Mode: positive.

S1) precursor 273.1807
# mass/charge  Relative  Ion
67.055  27  C5H7+
70.066  65  C4H8N+
71.050  10  C4H7O+
84.081  10  C5H10N+
85.066  25  C5H9O+
95.050  19  C6H7O+
113.060  100  C6H9O2+
116.071  9  C5H10NO2+
128.071  34  C6H10NO2+
143.118  24  C7H15N2O+
144.102  37  C7H14NO2+
161.128  19  C7H17N2O2+
227.176  32  C12H23N2O2+
273.181  75  C13H25N2O4+ (precursor)
ID: Likely formula C13H24N2O4 ([M+H]+, ion C13H25N2O4+). Class: Carboxylic acids and derivatives. Estimated probability 0.80. Retention time: 0.4 min.
Ranked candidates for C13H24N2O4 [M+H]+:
  19% CC(=CC(=O)NCCCC(C(=O)O)N(C)C)CCO (in silico)
  81% none of these

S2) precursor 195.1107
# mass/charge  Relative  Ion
57.034  7  C3H5O+
67.055  18  C5H7+
79.055  44  C6H7+
81.034  8  C5H5O+
81.071  60  C6H9+
89.060  17
91.055  15  C7H7+
93.070  9  C7H9+
95.050  20  C6H7O+
97.065  21  C6H9O+
107.049  9  C7H7O+
109.065  22  C7H9O+
125.071  16  C6H9N2O+
195.111  100  C8H16N2NaO2+ (precursor)
ID: [M+Na]+ of C8H16N2O2, probably N-(4-acetamidobutyl)acetamide, CC(=O)NCCCCNC(C)=O. Class: Carboxylic acids and derivatives. Another ion of the same compound would help confirm this. Estimated probability 0.71. Retention time: 0.5 min.

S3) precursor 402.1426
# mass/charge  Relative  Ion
72.082  100  C4H10N+
89.108  20  C4H13N2+
119.049  4
136.076  91  C8H10NO+
235.145  5  C13H19N2O2+
252.171  23  C13H22N3O2+
268.038  7  C13H11KNO3+
286.047  34  C13H13KNO4+
385.114  4
402.142  83  C18H25KN3O5+ (precursor)
ID: Tentative composition C18H25KN3O5+. Estimated probability 0.51. Retention time: 0.6 min.

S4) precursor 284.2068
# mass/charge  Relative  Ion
55.935  7
70.066  8
89.060  65  C4H9O2+
91.970  10
133.086  41  C6H13O3+
177.111  7
185.041  18
187.070  10
194.079  34
210.087  12
239.149  100  C10H23O6+
248.089  6
266.099  7
ID: Likely formula C12H26O6 ([M+NH4]+, ion C12H30NO6+). A better scan would help confirm this. Estimated probability 0.83. Retention time: 0.6 min.

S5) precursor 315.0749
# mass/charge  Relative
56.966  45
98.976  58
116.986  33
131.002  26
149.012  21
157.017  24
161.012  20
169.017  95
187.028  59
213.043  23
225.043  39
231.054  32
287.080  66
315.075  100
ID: Reads as calcium adduct ion (CaC13H18NO4Na+). Estimated probability 0.67. Retention time: 0.6 min.

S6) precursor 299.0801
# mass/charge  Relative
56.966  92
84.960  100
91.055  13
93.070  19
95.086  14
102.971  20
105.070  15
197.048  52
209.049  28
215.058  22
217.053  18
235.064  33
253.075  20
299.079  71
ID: Reads as calcium adduct ion (CaC13H18NO3Na+). Estimated probability 0.61. Retention time: 0.7 min.

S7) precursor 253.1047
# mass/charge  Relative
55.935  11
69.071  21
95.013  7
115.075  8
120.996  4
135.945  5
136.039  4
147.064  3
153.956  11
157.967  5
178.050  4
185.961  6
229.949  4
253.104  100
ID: Ion formula C11H18NaO5+; adduct and structure open. Another ion of the same compound would help confirm this. Retention time: 0.7 min.

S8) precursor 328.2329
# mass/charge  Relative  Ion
70.066  8
89.060  51  C4H9O2+
91.969  6
133.086  34  C6H13O3+
177.113  14  C8H17O4+
283.175  100  C12H27O7+
328.233  29  C14H34NO7+ (precursor)
ID: Tentatively CCOCCOCCOCCOCCOCCOCCO (C14H30O7, [M+NH4]+). Class: Organooxygen compounds. Estimated probability 0.62. Retention time: 0.7 min.
Ranked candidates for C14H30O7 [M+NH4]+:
  62% CCOCCOCCOCCOCCOCCOCCO
  38% none of these

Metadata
Organism: Solanum tuberosum
Instrument: Orbitrap
Material: tuber skin (periderm)
Extract: methanol with 1% acetic acid
